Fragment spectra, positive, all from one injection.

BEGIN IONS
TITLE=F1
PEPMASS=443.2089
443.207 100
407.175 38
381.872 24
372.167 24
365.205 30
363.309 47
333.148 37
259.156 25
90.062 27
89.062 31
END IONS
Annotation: No annotation. Eluted at 6.2 min.

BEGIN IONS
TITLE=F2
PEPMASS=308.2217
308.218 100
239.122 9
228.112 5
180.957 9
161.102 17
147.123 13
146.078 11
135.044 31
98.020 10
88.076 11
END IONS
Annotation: The ion is C16H31NNaO3+. This ion alone may not settle the call. Eluted at 6.2 min.

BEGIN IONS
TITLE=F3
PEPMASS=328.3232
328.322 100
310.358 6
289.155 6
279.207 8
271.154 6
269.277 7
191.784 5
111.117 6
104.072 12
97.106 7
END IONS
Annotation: The ion is C20H42NO2+. Eluted at 6.1 min.

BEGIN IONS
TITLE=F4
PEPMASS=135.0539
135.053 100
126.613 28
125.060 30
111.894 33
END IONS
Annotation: Ion formula probably C5H8N2NaO+. This ion alone may not settle the call. Eluted at 6.2 min.

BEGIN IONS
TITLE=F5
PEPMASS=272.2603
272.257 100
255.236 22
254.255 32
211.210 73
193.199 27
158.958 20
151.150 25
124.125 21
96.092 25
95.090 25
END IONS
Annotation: Ion formula probably C16H34NO2+. Much of the strong signal is not assigned to this ion. Eluted at 6.1 min.

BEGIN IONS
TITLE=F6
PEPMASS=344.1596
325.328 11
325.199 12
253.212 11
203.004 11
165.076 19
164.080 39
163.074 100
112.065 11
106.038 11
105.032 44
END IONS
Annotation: Ion formula probably C20H23O5+. The selected precursor is its M+1 isotope peak. Eluted at 6.3 min.

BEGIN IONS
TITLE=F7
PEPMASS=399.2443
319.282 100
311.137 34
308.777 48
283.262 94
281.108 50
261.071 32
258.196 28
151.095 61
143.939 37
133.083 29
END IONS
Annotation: Precursor loses SO3 to 319.282. Eluted at 6.1 min.

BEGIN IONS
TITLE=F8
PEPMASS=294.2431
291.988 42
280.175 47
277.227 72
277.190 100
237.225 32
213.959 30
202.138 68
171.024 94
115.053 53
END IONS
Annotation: The ion is C16H33NNaO2+. This ion alone may not settle the call. Eluted at 6.2 min.

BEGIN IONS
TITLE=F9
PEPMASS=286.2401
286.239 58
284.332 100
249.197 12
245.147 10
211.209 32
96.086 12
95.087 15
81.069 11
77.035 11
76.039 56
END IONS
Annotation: The ion is C16H32NO3+. Eluted at 6.3 min.

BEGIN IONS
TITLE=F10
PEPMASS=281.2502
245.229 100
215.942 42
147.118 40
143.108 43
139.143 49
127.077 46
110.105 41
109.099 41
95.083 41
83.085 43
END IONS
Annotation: The ion is C18H33O2+. Much of the strong signal is not assigned to this ion. Eluted at 6.2 min.

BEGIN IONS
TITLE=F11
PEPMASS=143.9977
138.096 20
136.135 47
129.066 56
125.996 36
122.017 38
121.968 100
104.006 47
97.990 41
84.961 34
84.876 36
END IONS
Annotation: Likely inorganic or metal-containing ion. A better scan would help confirm this. Eluted at 6.1 min.

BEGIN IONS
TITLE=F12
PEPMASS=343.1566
341.211 10
302.134 11
164.079 41
163.074 100 C10H11O2+
161.063 10
159.013 12
143.944 11
111.117 12 C8H15+
106.036 11
105.034 57 C7H5O+
END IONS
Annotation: [M+H]+ of C20H22O5; best candidate, uncertain: Di(propylene glycol) dibenzoate, CC(COCC(C)OC(=O)c1ccccc1)OC(=O)c1ccccc1. A better scan would help confirm this. Eluted at 6.3 min.
Structure candidates for C20H22O5 [M+H]+, most likely first: Di(propylene glycol) dibenzoate, CC(COCC(C)OC(=O)c1ccccc1)OC(=O)c1ccccc1: 53%; 2-(2-benzoyloxypropoxy)propyl benzoate, CC(COC(=O)c1ccccc1)OCC(C)OC(=O)c1ccccc1: 19%; 3-(3-benzoyloxypropoxy)propyl benzoate, O=C(OCCCOCCCOC(=O)c1ccccc1)c1ccccc1: 7%; something else: 21%

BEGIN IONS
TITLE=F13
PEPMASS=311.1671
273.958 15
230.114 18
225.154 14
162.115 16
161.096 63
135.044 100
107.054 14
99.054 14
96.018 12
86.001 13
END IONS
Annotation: [M+H]+ of C20H22O3, probably Avobenzone, COc1ccc(C(=O)CC(=O)c2ccc(C(C)(C)C)cc2)cc1. Eluted at 6.1 min.

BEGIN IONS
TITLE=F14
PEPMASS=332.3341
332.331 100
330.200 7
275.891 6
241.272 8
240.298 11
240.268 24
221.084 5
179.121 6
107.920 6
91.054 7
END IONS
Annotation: Benzyl-dimethyl-tetradecylammonium, CCCCCCCCCCCCCC[N+](C)(C)Cc1ccccc1 or a close isomer (C23H42N, [M]+). Eluted at 6.3 min.

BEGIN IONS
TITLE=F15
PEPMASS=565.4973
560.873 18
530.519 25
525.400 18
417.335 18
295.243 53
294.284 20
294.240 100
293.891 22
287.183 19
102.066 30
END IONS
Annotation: Ion formula probably C32H66N2NaO4+. This ion alone may not settle the call. Much of the strong signal is not assigned to this ion. Eluted at 6.1 min.

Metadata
Sample origin: Homo sapiens
Mass spectrometer: maXis
This injection: extract: ethanol-water (1:1); material: hand skin swab; method: C18 reverse phase, ESI positive, maXis; clinical group: healthy
Project: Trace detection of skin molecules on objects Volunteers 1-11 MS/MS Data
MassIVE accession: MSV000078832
